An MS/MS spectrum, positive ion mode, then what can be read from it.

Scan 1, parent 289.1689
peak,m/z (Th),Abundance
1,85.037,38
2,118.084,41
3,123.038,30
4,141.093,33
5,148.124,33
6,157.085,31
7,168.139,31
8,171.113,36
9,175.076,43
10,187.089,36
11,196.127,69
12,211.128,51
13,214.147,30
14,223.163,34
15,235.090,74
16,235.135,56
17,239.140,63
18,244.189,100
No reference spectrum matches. No formula scored well. Mass differences fit 3 H2O to 235.135. Low-mass fragments fit 168.139 C10H18NO+. Retention time: 2.6 min.

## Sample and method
Organism: Homo sapiens
Instrument: maXis
This injection: material: skin; clinical group: healthy
Dataset: DrugMetabolism
Keywords: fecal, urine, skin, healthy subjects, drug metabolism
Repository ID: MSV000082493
